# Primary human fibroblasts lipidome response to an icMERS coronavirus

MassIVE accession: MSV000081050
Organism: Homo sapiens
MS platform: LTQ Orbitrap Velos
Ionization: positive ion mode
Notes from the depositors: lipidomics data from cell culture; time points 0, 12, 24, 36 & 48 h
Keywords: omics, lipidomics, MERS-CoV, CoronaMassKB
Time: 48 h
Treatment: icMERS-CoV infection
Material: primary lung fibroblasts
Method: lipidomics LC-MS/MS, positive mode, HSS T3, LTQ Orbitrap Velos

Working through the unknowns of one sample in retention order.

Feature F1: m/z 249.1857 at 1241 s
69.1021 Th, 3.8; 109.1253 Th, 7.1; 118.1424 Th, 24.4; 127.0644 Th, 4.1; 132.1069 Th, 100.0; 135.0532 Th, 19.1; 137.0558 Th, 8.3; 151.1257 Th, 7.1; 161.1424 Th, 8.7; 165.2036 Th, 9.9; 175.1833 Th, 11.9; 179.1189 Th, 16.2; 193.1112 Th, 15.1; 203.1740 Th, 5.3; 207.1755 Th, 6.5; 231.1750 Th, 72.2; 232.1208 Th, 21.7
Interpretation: Tentative composition C16H25O2+. Some main peaks are unassigned, so the spectrum may be mixed.

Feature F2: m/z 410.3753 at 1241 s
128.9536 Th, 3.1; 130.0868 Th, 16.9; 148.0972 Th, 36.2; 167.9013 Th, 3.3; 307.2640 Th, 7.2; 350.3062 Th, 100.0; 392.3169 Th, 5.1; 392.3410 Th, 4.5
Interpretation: Fragments with one fitting formula: 148.0972 C6H14NO3+, 130.0868 C6H12NO2+. No confident formula. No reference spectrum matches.

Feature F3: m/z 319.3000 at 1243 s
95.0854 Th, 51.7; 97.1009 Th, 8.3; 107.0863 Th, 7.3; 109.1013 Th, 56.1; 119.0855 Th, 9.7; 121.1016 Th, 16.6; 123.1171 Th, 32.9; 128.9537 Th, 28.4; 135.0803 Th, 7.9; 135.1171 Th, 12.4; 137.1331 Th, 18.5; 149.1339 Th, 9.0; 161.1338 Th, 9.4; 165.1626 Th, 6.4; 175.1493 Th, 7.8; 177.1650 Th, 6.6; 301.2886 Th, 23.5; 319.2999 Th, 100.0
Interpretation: Ion formula C22H39O+; adduct and structure open.
Assigned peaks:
319.2999 C22H39O+ precursor
301.2886 C22H37+
177.1650 C13H21+
175.1493 C13H19+
161.1338 C12H17+
137.1331 C10H17+
135.1171 C10H15+
135.0803 C9H11O+
123.1171 C9H15+
121.1016 C9H13+
119.0855 C9H11+
109.1013 C8H13+
107.0863 C8H11+
97.1009 C7H13+
95.0854 C7H11+

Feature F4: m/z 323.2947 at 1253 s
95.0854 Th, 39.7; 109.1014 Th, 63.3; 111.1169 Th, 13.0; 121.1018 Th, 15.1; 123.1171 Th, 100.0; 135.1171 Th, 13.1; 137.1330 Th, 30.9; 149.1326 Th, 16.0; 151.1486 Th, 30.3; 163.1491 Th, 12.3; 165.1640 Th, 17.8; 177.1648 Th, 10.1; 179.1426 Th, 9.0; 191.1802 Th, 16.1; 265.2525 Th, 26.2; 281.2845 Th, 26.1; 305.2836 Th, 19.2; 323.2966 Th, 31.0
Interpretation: Ion formula C21H39O2+; adduct and structure open. This scan alone may not settle the call.
Assigned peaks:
323.2966 C21H39O2+ precursor
305.2836 C21H37O+
281.2845 C19H37O+
265.2525 C18H33O+
191.1802 C14H23+
179.1426 C12H19O+
177.1648 C13H21+
165.1640 C12H21+
163.1491 C12H19+
151.1486 C11H19+
149.1326 C11H17+
137.1330 C10H17+
135.1171 C10H15+
123.1171 C9H15+
121.1018 C9H13+
111.1169 C8H15+
109.1014 C8H13+
95.0854 C7H11+

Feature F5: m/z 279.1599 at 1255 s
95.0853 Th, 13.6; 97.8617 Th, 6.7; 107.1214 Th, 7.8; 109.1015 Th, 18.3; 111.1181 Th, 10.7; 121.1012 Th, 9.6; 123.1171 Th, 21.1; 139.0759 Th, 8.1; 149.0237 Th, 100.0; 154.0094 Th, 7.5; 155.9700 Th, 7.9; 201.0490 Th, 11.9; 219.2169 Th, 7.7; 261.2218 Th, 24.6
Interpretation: Ion C16H23O4+, likely [M+H]+ of C16H22O4; structure open.
Assigned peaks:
149.0237 C8H5O3+
139.0759 C8H11O2+
123.1171 C9H15+
121.1012 C9H13+
109.1015 C8H13+
95.0853 C7H11+
Structure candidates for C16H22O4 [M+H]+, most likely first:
Dibutyl phthalate, CCCCOC(=O)c1ccccc1C(=O)OCCCC 0.30
Diisobutyl phthalate, CC(C)COC(=O)c1ccccc1C(=O)OCC(C)C 0.07
MEHP, CCCCC(CC)COC(=O)c1ccccc1C(=O)O 0.05
other 0.58

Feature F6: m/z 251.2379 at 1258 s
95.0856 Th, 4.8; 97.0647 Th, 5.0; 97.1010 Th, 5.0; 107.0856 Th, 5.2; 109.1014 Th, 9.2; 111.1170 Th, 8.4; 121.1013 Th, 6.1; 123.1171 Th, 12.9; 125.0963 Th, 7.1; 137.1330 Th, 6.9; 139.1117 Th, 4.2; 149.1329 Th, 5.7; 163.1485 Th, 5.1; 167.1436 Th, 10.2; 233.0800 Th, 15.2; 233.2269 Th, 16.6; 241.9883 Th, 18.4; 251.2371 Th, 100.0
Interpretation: Ion formula C17H31O+; adduct and structure open.
Assigned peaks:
251.2371 C17H31O+ precursor
233.2269 C17H29+
167.1436 C11H19O+
163.1485 C12H19+
149.1329 C11H17+
139.1117 C9H15O+
137.1330 C10H17+
125.0963 C8H13O+
123.1171 C9H15+
121.1013 C9H13+
111.1170 C8H15+
109.1014 C8H13+
107.0856 C8H11+
97.1010 C7H13+
97.0647 C6H9O+
95.0856 C7H11+

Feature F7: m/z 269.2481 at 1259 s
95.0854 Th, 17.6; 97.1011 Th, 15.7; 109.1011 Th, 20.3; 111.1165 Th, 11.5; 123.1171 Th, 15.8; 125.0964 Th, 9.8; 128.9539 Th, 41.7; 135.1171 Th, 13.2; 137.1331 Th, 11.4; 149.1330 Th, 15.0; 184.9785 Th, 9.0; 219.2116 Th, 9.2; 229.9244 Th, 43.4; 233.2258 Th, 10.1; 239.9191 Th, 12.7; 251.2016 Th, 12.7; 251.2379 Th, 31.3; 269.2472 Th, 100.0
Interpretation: Ion C17H33O2+, likely [M+H]+ of C17H32O2; structure open.
Assigned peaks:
269.2472 C17H33O2+ precursor
251.2379 C17H31O+
233.2258 C17H29+
219.2116 C16H27+
137.1331 C10H17+
135.1171 C10H15+
125.0964 C8H13O+
123.1171 C9H15+
111.1165 C8H15+
109.1011 C8H13+
97.1011 C7H13+
95.0854 C7H11+

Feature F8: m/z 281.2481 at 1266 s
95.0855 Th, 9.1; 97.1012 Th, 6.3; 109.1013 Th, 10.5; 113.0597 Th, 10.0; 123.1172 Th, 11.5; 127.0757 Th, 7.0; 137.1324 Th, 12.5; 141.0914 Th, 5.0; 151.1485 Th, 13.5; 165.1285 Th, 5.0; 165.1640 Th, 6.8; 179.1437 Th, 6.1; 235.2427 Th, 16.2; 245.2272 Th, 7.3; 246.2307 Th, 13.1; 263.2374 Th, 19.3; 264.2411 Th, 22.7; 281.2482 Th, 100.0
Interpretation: Ion formula C18H33O2+; adduct and structure open.
Assigned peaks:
281.2482 C18H33O2+ precursor
263.2374 C18H31O+
245.2272 C18H29+
235.2427 C17H31+
179.1437 C12H19O+
165.1640 C12H21+
165.1285 C11H17O+
151.1485 C11H19+
141.0914 C8H13O2+
137.1324 C10H17+
127.0757 C7H11O2+
123.1172 C9H15+
113.0597 C6H9O2+
109.1013 C8H13+
97.1012 C7H13+
95.0855 C7H11+

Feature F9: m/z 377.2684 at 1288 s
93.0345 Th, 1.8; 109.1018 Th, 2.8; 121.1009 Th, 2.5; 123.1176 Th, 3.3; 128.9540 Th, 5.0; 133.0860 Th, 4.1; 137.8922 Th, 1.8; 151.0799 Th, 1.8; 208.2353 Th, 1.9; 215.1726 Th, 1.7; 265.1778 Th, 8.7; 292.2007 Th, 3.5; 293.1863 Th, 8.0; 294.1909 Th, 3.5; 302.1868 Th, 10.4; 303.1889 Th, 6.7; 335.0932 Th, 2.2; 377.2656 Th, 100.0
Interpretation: Tentative composition C21H38NaO4+. This scan alone may not settle the call.
Assigned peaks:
377.2656 C21H38NaO4+ precursor
265.1778 C14H26NaO3+
123.1176 C9H15+
121.1009 C9H13+
109.1018 C8H13+
93.0345 C6H5O+

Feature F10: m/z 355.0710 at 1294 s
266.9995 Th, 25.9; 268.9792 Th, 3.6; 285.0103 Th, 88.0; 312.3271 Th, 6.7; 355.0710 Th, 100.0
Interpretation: Likely siloxane background ion.

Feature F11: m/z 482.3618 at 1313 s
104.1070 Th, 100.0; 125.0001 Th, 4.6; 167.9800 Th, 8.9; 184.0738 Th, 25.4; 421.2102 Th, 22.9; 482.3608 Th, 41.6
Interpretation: Likely the lipid LPC O-16:0 (C24H52NO6P, [M+H]+).
Assigned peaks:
482.3608 C24H53NO6P+ precursor
184.0738 C5H15NO4P+
125.0001 C2H6O4P+
104.1070 C5H14NO+

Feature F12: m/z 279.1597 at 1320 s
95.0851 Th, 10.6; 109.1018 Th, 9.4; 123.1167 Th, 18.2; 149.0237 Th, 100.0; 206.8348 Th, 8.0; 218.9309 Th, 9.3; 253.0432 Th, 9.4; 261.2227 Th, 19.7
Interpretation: Ion C16H23O4+, likely [M+H]+ of C16H22O4; structure open.
Assigned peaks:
149.0237 C8H5O3+
123.1167 C9H15+
109.1018 C8H13+
95.0851 C7H11+
Structure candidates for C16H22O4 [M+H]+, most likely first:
Dibutyl phthalate, CCCCOC(=O)c1ccccc1C(=O)OCCCC 0.30
Diisobutyl phthalate, CC(C)COC(=O)c1ccccc1C(=O)OCC(C)C 0.07
MEHP, CCCCC(CC)COC(=O)c1ccccc1C(=O)O 0.05
other 0.58

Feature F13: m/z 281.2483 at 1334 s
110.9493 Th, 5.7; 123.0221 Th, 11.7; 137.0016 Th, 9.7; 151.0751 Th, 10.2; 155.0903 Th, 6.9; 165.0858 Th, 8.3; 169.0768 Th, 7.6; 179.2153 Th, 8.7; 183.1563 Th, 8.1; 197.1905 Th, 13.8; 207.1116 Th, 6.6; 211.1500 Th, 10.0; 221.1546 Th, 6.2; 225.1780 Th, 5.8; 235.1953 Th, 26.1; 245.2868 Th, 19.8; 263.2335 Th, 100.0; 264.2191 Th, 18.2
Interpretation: Tentative composition C18H33O2+. Some main peaks are unassigned, so the spectrum may be mixed.

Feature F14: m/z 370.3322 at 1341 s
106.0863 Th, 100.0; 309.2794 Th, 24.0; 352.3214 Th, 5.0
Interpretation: Likely the lipid FA 18:1 amide of diethanolamine (C22H43NO3, [M+H]+).
Assigned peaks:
352.3214 C22H42NO2+
309.2794 C20H37O2+
106.0863 C4H12NO2+

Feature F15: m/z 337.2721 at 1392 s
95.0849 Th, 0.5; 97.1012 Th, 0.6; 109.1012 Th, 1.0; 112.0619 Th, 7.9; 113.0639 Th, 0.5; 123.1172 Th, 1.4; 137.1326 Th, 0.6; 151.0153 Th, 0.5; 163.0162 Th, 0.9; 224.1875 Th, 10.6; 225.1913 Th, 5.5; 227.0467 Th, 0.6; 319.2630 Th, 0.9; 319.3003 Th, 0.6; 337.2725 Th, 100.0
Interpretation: Fragments with one fitting formula: 137.1326 C10H17+, 123.1172 C9H15+, 109.1012 C8H13+, 97.1012 C7H13+, 95.0849 C7H11+. No confident formula. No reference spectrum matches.

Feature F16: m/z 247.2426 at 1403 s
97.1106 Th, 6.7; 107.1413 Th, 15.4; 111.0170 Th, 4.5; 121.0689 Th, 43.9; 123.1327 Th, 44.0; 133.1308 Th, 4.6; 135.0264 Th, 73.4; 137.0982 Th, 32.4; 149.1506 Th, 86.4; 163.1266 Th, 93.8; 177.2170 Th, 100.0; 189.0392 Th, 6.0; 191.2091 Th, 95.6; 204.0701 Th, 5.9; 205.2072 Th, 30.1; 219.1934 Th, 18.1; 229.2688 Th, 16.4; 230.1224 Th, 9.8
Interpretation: Ion formula C18H31+; adduct and structure open. This scan alone may not settle the call. Some main peaks are unassigned, so the spectrum may be mixed.

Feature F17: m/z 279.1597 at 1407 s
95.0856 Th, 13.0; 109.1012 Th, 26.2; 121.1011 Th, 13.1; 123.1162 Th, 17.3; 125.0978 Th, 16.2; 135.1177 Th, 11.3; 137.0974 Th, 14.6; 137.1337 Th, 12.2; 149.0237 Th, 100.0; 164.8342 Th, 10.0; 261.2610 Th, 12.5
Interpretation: Ion C16H23O4+, likely [M+H]+ of C16H22O4; structure open.
Assigned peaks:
149.0237 C8H5O3+
137.1337 C10H17+
135.1177 C10H15+
123.1162 C9H15+
121.1011 C9H13+
109.1012 C8H13+
95.0856 C7H11+
Structure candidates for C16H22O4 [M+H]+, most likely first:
Dibutyl phthalate, CCCCOC(=O)c1ccccc1C(=O)OCCCC 0.30
Diisobutyl phthalate, CC(C)COC(=O)c1ccccc1C(=O)OCC(C)C 0.07
MEHP, CCCCC(CC)COC(=O)c1ccccc1C(=O)O 0.05
other 0.58

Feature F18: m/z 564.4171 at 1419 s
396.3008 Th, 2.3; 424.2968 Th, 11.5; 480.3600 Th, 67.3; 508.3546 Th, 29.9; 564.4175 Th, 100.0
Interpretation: Tentative composition C35H54N3O3+.
Assigned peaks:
564.4175 C35H54N3O3+ precursor
508.3546 C31H46N3O3+
480.3600 C30H46N3O2+
424.2968 C26H38N3O2+

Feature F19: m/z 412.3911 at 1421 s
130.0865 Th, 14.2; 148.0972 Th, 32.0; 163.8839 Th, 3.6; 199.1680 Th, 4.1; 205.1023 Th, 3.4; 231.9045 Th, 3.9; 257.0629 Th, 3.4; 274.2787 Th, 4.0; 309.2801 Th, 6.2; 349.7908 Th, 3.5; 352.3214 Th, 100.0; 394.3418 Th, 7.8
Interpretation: Fragments with one fitting formula: 148.0972 C6H14NO3+, 130.0865 C6H12NO2+. No confident formula. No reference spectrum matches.

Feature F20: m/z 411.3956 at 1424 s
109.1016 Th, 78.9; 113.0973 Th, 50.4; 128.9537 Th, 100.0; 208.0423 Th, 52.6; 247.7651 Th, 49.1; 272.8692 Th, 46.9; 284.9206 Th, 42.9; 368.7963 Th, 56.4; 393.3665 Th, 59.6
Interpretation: Ion formula C25H51N2O2+; adduct and structure open. Another ion of the same compound would help confirm this.

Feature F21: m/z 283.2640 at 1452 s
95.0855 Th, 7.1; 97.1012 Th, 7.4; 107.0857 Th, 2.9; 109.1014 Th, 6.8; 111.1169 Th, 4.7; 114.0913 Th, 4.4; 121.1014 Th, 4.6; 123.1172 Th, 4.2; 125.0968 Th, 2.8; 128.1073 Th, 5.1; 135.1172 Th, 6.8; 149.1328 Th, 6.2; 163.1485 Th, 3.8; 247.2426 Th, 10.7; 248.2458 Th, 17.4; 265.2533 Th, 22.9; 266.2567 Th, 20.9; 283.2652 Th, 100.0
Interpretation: Ion C18H35O2+, likely [M+H]+ of C18H34O2; structure open.
Assigned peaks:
283.2652 C18H35O2+ precursor
265.2533 C18H33O+
247.2426 C18H31+
149.1328 C11H17+
135.1172 C10H15+
125.0968 C8H13O+
123.1172 C9H15+
121.1014 C9H13+
111.1169 C8H15+
109.1014 C8H13+
107.0857 C8H11+
97.1012 C7H13+
95.0855 C7H11+

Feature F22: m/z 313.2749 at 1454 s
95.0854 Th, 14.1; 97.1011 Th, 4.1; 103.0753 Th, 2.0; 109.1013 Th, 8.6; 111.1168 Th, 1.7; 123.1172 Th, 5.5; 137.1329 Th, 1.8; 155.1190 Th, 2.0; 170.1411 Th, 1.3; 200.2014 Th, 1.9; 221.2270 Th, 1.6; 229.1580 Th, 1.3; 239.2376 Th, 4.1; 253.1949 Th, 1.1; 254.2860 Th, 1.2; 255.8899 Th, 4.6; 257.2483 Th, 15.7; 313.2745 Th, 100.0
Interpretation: Likely the lipid MG 16:0 (C19H38O4, [M+H-H2O]+).
Assigned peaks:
313.2745 C19H37O3+ precursor
257.2483 C16H33O2+
239.2376 C16H31O+
221.2270 C16H29+
137.1329 C10H17+
123.1172 C9H15+
111.1168 C8H15+
109.1013 C8H13+
103.0753 C5H11O2+
97.1011 C7H13+
95.0854 C7H11+

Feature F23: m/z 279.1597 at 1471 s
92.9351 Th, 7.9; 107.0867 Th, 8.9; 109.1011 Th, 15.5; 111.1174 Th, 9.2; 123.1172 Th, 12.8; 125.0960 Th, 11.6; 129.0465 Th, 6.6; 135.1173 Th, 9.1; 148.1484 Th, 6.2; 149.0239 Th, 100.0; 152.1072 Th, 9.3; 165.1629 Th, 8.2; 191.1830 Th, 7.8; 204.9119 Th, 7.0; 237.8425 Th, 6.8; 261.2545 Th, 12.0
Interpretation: Ion C16H23O4+, likely [M+H]+ of C16H22O4; structure open.
Assigned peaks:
149.0239 C8H5O3+
135.1173 C10H15+
125.0960 C8H13O+
123.1172 C9H15+
111.1174 C8H15+
109.1011 C8H13+
Structure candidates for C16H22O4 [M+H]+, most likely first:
Dibutyl phthalate, CCCCOC(=O)c1ccccc1C(=O)OCCCC 0.16
other 0.84

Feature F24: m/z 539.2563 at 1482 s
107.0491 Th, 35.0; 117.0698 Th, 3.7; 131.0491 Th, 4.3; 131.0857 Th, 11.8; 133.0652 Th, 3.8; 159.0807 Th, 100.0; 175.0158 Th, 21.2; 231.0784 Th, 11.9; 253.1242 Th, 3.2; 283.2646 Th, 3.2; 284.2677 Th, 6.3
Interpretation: Fragments with one fitting formula: 131.0857 C10H11+. Candidate ion formulas, none certain: C23H44N2O8PS+ (88% of fragment height). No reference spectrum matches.

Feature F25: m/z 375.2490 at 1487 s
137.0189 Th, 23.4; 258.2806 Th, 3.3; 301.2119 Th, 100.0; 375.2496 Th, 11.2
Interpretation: Candidate ion formulas, none certain: C18H35N2O6+ (91% of fragment height). The first would be C18H34N2O6 as [M+H]+. Under C18H35N2O6+: main product ions: 301.2119 C15H29N2O4+, 137.0189 C2H5N2O5+. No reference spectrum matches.
